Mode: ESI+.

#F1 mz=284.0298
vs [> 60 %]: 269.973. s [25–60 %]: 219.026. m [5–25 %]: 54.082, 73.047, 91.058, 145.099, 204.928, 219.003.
Reads as inorganic or metal-containing ion. This scan alone may not settle the call. It comes off at 914 s.

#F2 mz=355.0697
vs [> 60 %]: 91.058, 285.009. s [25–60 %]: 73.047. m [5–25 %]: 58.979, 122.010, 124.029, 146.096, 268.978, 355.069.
Reads as siloxane background ion. It comes off at 914 s.

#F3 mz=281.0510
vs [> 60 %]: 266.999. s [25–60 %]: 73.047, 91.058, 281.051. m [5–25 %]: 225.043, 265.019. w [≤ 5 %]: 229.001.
Reads as siloxane background ion. It comes off at 916 s.

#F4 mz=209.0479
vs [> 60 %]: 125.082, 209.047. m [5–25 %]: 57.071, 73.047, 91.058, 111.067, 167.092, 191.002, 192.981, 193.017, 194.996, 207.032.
Fragments with one fitting formula: 111.067 C4H7N4+. No confident formula. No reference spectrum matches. It comes off at 918 s.

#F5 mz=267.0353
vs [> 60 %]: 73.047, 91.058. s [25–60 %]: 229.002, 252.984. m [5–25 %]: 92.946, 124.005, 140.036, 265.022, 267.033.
Likely iron adduct ion: FeC8H19O4S+. This scan alone may not settle the call. It comes off at 918 s.

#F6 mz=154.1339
vs [> 60 %]: 57.045 [C2H5N2+]. s [25–60 %]: 98.072 [C4H8N3+], 154.134 [C8H16N3+ precursor]. m [5–25 %]: 57.071 [C4H9+], 113.108 [C6H13N2+].
Ion C8H16N3+, likely [M+H]+ of C8H15N3; structure open. It comes off at 918 s.

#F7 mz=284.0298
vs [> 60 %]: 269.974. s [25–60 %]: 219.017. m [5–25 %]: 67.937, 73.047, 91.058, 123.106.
Reads as inorganic or metal-containing ion. This scan alone may not settle the call. It comes off at 920 s.

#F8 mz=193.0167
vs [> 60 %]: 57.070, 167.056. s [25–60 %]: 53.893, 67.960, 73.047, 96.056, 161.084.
Reads as siloxane background ion. It comes off at 920 s.

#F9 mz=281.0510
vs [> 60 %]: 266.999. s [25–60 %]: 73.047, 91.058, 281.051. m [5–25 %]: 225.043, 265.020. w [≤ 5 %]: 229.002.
Reads as siloxane background ion. It comes off at 921 s.

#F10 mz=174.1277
vs [> 60 %]: 174.128 [C12H16N+ precursor]. m [5–25 %]: 88.022, 118.065 [C8H8N+], 132.081 [C9H10N+], 145.089 [C10H11N+•], 158.096 [C11H12N+], 159.104 [C11H13N+•], 167.055. w [≤ 5 %]: 76.990, 149.045.
Likely 2,2,4-Trimethyl-1,2-dihydroquinoline, CC1=CC(C)(C)Nc2ccccc21 (C12H15N, [M+H]+). It comes off at 921 s.
Possible structures for C12H15N [M+H]+ (probability): 0.71 2,2,4-Trimethyl-1,2-dihydroquinoline, CC1=CC(C)(C)Nc2ccccc21; 0.29 something else

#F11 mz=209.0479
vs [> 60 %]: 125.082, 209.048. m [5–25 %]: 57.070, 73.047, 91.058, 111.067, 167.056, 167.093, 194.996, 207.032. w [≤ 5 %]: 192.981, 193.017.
Fragments with one fitting formula: 111.067 C4H7N4+, 57.070 C4H9+. No confident formula. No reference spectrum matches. It comes off at 923 s.

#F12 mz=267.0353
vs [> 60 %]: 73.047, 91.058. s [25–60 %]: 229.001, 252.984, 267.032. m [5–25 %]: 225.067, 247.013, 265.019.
Likely iron adduct ion: FeC8H19O4S+. This scan alone may not settle the call. It comes off at 923 s.

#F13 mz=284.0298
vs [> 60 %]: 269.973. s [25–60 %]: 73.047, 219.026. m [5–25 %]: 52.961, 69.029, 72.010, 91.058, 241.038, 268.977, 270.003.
Reads as inorganic or metal-containing ion. This scan alone may not settle the call. It comes off at 925 s.

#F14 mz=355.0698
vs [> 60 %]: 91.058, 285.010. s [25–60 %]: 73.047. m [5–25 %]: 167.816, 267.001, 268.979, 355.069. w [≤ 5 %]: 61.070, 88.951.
Reads as siloxane background ion. It comes off at 925 s.

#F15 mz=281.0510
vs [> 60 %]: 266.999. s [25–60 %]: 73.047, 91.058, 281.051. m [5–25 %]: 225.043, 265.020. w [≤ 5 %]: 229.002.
Reads as siloxane background ion. It comes off at 926 s.

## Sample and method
Source given for the study: environmental samples
Mass spectrometer: Q Exactive
Study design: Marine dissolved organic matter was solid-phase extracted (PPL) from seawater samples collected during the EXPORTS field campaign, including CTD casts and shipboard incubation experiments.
Sample: setting: shipboard incubation experiment; method: LC-MS/MS positive mode, Q Exactive; material: seawater dissolved organic matter (PPL extract)
Data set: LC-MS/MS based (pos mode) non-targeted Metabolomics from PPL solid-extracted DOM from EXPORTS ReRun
